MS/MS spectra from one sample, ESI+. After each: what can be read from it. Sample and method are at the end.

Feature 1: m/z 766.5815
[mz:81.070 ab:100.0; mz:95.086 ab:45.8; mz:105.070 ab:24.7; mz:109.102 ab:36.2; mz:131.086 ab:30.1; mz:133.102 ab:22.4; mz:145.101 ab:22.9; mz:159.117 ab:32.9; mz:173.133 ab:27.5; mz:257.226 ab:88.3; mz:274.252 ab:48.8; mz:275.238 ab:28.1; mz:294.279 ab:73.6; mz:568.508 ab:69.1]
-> Fragments with one fitting formula: 173.133 C13H17+, 159.117 C12H15+, 145.101 C11H13+, 133.102 C10H13+, 131.086 C10H11+, 109.102 C8H13+, 105.070 C8H9+, 95.086 C7H11+. No confident formula. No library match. Observed at 13.0 min.

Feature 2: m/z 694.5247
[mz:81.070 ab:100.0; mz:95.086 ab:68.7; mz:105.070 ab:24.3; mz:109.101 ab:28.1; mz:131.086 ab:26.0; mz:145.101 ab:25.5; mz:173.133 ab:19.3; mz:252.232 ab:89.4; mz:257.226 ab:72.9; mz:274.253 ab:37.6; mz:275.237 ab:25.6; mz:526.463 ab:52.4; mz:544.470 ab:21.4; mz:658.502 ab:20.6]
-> Tentative composition C40H72NO8+. (p = 0.83). Observed at 12.2 min.
Peak formulas, by exact mass: 526.463: C35H60NO2+; 275.237: C19H31O+; 274.253: C19H32N+; 257.226: C19H29+; 252.232: C16H30NO+; 173.133: C13H17+; 145.101: C11H13+; 131.086: C10H11+; 109.101: C8H13+; 105.070: C8H9+; 95.086: C7H11+; 81.070: C6H9+

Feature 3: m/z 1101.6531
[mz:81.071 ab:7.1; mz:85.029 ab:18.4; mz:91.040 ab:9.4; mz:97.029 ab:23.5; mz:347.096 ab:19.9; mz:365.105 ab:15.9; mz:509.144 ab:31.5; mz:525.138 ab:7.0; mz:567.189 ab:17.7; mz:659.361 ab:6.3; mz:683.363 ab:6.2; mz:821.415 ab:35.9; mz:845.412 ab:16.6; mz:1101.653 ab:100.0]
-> Fragments with one fitting formula: 97.029 C5H5O2+, 91.040 C3H7O3+. No confident formula. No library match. Observed at 13.0 min.

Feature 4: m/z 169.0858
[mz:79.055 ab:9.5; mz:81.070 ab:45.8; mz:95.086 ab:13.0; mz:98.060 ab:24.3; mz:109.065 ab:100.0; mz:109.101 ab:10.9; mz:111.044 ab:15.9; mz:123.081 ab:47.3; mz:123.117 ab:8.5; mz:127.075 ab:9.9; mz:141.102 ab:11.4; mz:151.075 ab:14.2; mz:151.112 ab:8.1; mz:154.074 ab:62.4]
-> Ion C9H13O3+, likely [M+H]+ of C9H12O3; structure open. (p = 0.84). Observed at 14.5 min.
Peak formulas, by exact mass: 151.075: C9H11O2+ (loss of H2O); 127.075: C7H11O2+ (loss of C2H2O); 123.081: C8H11O+ (loss of CH2O2); 111.044: C6H7O2+ (loss of C3H6O); 109.065: C7H9O+ (loss of C2H4O2); 95.086: C7H11+ (loss of C2H2O3); 81.070: C6H9+ (loss of C3H4O3); 79.055: C6H7+ (loss of C3H6O3)

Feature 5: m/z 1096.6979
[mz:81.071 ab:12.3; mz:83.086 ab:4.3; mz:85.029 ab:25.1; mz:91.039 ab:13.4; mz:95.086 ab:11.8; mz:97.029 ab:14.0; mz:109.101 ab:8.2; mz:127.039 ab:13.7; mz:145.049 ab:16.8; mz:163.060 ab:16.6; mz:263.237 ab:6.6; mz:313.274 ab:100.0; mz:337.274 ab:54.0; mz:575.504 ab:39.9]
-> Fragments with one fitting formula: 163.060 C6H11O5+, 145.049 C6H9O4+, 127.039 C6H7O3+, 109.101 C8H13+, 97.029 C5H5O2+, 95.086 C7H11+, 91.039 C3H7O3+. No confident formula. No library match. Observed at 12.9 min.

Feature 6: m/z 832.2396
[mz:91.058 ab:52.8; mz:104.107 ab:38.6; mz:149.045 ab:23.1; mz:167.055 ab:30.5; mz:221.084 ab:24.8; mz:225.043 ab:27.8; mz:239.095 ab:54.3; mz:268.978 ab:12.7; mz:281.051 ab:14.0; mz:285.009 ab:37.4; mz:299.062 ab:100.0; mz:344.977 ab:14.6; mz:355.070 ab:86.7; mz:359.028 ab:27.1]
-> Fragments with one fitting formula: 149.045 C5H9O5+, 104.107 C5H14NO+. No confident formula. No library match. Observed at 12.6 min.

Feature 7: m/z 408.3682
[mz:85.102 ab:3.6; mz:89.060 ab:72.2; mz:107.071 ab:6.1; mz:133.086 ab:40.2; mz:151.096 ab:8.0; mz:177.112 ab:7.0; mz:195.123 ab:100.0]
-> Tentatively 2-[2-[2-(2-tetradecoxyethoxy)ethoxy]ethoxy]ethanol, CCCCCCCCCCCCCCOCCOCCOCCOCCO or a related isomer (C22H46O5, [M+NH4]+). Class: Organooxygen compounds. (p = 0.64). Observed at 11.2 min.
Peak formulas, by exact mass: 195.123: C8H19O5+; 151.096: C6H15O4+; 107.071: C4H11O3+
Possible structures for C22H46O5 [M+NH4]+ (probability): 2-[2-[2-(2-tetradecoxyethoxy)ethoxy]ethoxy]ethanol, CCCCCCCCCCCCCCOCCOCCOCCOCCO (0.64); other (0.36)

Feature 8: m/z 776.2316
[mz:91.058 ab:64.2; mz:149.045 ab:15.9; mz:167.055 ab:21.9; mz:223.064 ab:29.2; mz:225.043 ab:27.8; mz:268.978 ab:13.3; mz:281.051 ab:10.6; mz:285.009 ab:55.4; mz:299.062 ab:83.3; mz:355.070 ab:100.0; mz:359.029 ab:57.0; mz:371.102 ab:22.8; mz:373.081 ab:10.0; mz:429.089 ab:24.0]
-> Fragments with one fitting formula: 149.045 C5H9O5+. No confident formula. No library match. Observed at 12.3 min.

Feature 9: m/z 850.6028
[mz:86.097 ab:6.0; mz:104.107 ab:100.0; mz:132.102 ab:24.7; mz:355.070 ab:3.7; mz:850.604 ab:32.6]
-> Fragments with one fitting formula: 132.102 C6H14NO2+, 104.107 C5H14NO+, 86.097 C5H12N+. No confident formula. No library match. Observed at 11.2 min.

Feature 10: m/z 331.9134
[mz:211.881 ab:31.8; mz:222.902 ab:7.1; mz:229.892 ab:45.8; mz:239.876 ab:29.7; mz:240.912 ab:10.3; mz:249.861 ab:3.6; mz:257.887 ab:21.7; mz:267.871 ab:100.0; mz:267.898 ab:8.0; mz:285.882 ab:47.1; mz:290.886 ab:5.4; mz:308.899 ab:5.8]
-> Likely inorganic or metal-containing ion. (p = 0.80). Observed at 13.2 min.

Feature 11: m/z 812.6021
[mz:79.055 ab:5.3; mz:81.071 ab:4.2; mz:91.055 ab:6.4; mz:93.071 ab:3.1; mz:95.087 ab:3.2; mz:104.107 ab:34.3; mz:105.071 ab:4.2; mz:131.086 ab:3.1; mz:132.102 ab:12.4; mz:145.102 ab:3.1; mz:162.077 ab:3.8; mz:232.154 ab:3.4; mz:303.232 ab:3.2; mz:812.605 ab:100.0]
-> Fragments with one fitting formula: 162.077 C6H12NO4+, 145.102 C11H13+, 132.102 C6H14NO2+, 104.107 C5H14NO+. No confident formula. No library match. Observed at 11.4 min.

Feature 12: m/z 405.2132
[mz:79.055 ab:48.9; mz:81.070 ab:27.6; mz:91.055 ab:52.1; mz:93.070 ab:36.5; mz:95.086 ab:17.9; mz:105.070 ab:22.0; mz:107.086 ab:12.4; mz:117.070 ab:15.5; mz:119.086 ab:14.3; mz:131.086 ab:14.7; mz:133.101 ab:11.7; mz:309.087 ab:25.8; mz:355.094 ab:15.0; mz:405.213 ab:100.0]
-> Fragments with one fitting formula: 133.101 C10H13+, 131.086 C10H11+, 117.070 C9H9+, 107.086 C8H11+, 105.070 C8H9+, 95.086 C7H11+, 93.070 C7H9+, 91.055 C7H7+. No confident formula. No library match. Observed at 11.8 min.

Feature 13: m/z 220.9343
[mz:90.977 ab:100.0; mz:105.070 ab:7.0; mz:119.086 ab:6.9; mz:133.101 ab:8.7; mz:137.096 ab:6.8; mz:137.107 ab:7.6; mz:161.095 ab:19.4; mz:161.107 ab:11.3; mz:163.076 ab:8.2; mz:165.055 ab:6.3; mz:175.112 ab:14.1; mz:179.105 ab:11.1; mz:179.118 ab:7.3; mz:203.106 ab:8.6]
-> No confident formula. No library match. Observed at 14.0 min.

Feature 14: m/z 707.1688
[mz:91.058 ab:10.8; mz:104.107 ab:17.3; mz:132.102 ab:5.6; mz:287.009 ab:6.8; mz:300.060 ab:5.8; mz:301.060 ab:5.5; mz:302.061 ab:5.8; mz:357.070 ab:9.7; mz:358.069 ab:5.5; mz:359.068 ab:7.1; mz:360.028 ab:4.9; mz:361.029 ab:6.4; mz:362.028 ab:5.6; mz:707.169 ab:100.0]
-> Fragments with one fitting formula: 132.102 C6H14NO2+, 104.107 C5H14NO+. No confident formula. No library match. Observed at 11.8 min.

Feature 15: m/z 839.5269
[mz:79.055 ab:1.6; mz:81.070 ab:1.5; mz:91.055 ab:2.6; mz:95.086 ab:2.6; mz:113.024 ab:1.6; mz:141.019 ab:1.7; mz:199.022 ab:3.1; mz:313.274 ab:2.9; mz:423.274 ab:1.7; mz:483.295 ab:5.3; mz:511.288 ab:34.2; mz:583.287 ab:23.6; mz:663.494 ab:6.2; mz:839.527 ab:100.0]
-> Mass differences fit C6H8O6 to 663.494. Fragments with one fitting formula: 141.019 C6H5O4+, 91.055 C7H7+. No confident formula. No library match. Observed at 12.9 min.

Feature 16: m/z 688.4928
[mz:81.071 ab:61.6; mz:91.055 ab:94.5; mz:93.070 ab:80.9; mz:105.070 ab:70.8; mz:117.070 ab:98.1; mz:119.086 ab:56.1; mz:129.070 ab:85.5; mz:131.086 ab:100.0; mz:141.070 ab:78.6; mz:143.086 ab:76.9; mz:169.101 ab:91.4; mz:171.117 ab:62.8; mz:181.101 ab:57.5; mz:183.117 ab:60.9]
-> Fragments with one fitting formula: 171.117 C13H15+, 169.101 C13H13+, 143.086 C11H11+, 141.070 C11H9+, 131.086 C10H11+, 129.070 C10H9+, 119.086 C9H11+, 117.070 C9H9+, 105.070 C8H9+, 91.055 C7H7+. Tentative formulas, best first: C44H66NO5+, score 0.41; C37H71NO8P+, score 0.18. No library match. Observed at 12.4 min.

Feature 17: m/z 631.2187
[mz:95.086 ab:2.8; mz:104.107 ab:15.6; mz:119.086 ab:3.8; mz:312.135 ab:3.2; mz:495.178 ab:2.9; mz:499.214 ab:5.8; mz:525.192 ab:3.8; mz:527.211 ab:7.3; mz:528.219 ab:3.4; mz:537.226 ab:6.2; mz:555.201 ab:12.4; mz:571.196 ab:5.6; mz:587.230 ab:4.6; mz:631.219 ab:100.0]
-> Mass differences fit CO2 to 587.230. Fragments with one fitting formula: 119.086 C9H11+, 104.107 C5H14NO+. No confident formula. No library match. Observed at 11.2 min.

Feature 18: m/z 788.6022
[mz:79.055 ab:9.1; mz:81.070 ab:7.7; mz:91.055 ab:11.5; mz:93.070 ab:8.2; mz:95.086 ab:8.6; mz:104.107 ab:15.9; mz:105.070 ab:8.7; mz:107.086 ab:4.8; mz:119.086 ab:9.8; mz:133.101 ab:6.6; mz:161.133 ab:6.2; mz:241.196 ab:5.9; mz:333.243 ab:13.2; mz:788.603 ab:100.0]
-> Fragments with one fitting formula: 161.133 C12H17+, 133.101 C10H13+, 119.086 C9H11+, 105.070 C8H9+, 104.107 C5H14NO+, 93.070 C7H9+, 91.055 C7H7+. No confident formula. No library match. Observed at 11.5 min.

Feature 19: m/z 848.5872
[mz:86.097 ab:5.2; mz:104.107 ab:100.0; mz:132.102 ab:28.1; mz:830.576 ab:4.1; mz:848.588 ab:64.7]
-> Tentative composition C48H82NO11+. (p = 0.51). Observed at 11.3 min.
Peak formulas, by exact mass: 848.588: precursor; 830.576: C48H80NO10+ (loss of H2O); 132.102: C6H14NO2+; 104.107: C5H14NO+; 86.097: C5H12N+

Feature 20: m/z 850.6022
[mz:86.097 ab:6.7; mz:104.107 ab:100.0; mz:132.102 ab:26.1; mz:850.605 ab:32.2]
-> Fragments with one fitting formula: 132.102 C6H14NO2+, 104.107 C5H14NO+, 86.097 C5H12N+. No confident formula. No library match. Observed at 11.6 min.

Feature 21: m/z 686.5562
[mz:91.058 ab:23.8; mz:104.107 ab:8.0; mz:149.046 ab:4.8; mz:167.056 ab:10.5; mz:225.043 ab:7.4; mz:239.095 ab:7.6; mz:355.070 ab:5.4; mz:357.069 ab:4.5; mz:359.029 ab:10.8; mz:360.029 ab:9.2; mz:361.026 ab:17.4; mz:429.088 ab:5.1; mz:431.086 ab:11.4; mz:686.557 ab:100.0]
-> Fragments with one fitting formula: 149.046 C6H5N4O+, 104.107 C5H14NO+. No confident formula. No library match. Observed at 12.2 min.

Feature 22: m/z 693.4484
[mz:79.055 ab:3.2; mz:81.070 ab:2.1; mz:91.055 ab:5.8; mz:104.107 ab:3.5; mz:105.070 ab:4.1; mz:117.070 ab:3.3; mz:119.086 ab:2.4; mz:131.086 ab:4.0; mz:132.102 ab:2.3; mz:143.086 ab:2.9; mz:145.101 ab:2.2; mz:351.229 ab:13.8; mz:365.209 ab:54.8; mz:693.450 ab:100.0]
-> Fragments with one fitting formula: 143.086 C11H11+, 131.086 C10H11+, 117.070 C9H9+, 105.070 C8H9+, 104.107 C5H14NO+. No confident formula. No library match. Observed at 12.4 min.

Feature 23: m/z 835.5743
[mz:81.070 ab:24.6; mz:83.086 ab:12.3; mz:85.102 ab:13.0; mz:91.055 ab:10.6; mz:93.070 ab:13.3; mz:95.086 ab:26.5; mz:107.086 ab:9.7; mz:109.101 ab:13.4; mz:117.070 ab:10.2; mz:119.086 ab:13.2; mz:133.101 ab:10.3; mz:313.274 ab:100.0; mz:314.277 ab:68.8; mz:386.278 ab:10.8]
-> Fragments with one fitting formula: 133.101 C10H13+, 119.086 C9H11+, 117.070 C9H9+, 109.101 C8H13+, 107.086 C8H11+, 95.086 C7H11+, 93.070 C7H9+, 91.055 C7H7+, 85.102 C6H13+. No confident formula. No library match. Observed at 12.9 min.

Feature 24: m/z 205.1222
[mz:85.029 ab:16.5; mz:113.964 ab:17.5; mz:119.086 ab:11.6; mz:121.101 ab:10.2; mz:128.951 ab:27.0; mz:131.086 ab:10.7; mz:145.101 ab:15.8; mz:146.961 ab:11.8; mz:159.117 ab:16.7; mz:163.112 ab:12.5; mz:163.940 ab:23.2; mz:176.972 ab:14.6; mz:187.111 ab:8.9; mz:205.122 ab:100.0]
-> Mass differences fit H2O to 187.111, C2H2O to 163.112, CH2O2 to 159.117, C2H4O2 to 145.101. Fragments with one fitting formula: 163.112 C11H15O+, 159.117 C12H15+, 145.101 C11H13+, 131.086 C10H11+, 121.101 C9H13+, 119.086 C9H11+. No confident formula. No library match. Observed at 13.4 min.

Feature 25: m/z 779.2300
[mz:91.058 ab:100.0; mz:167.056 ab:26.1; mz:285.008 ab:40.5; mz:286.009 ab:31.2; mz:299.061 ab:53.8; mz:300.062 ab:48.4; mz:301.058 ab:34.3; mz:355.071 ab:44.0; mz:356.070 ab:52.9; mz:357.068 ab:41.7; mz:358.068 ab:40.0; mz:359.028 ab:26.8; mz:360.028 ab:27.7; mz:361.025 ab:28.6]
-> No confident formula. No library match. Observed at 12.3 min.

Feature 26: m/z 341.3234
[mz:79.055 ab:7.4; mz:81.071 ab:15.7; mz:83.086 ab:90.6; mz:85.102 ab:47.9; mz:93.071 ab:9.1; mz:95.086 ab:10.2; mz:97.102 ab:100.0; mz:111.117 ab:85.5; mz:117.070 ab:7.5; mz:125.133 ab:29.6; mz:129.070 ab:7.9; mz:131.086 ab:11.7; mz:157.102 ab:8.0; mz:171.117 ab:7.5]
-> Ion C22H45S+, likely [M+H]+ of C22H44S; structure open. (p = 0.81). Observed at 11.2 min.
Peak formulas, by exact mass: 125.133: C9H17+; 111.117: C8H15+; 97.102: C7H13+; 95.086: C7H11+; 85.102: C6H13+; 83.086: C6H11+; 81.071: C6H9+

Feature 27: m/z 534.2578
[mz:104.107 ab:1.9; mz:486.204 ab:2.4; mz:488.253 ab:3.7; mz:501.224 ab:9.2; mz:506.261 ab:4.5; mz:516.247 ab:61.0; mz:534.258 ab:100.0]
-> Tentative composition C33H33N4O3+. What was isolated is the M+1 isotope of that ion. Observed at 11.3 min.

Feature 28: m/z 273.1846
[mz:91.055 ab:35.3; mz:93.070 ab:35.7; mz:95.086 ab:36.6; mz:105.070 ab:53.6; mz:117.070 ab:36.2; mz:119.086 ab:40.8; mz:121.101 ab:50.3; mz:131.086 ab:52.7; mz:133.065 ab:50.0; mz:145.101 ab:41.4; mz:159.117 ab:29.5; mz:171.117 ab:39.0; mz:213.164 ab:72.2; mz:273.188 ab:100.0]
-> Mass differences fit C2H4O2 to 213.164. Fragments with one fitting formula: 171.117 C13H15+, 159.117 C12H15+, 145.101 C11H13+, 131.086 C10H11+, 121.101 C9H13+, 119.086 C9H11+, 117.070 C9H9+, 105.070 C8H9+, 95.086 C7H11+. No confident formula. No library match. Observed at 13.5 min.

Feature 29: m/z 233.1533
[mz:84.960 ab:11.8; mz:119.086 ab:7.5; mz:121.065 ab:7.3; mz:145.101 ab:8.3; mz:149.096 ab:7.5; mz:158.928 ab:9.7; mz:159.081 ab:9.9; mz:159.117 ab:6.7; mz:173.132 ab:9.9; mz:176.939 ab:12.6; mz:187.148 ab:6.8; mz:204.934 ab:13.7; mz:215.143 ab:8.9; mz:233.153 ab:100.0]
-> Mass differences fit H2O to 215.143, CH2O2 to 187.148, C2H4O2 to 173.132. Fragments with one fitting formula: 173.132 C13H17+, 159.117 C12H15+, 149.096 C10H13O+, 145.101 C11H13+, 121.065 C8H9O+, 119.086 C9H11+. No confident formula. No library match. Observed at 14.2 min.

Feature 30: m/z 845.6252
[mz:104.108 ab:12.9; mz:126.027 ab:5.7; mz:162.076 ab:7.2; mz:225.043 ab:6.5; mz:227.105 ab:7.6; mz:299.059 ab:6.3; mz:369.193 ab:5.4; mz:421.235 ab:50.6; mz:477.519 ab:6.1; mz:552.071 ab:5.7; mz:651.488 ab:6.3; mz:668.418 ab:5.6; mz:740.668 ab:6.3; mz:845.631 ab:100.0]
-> Fragments with one fitting formula: 162.076 C6H12NO4+, 104.108 C5H14NO+. No confident formula. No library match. Observed at 13.0 min.

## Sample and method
Organism listed for the study: Lingulodinium
Acquired on: Q Exactive
Material: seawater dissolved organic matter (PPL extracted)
Setting: coastal pier, red tide bloom
Method: positive mode
Data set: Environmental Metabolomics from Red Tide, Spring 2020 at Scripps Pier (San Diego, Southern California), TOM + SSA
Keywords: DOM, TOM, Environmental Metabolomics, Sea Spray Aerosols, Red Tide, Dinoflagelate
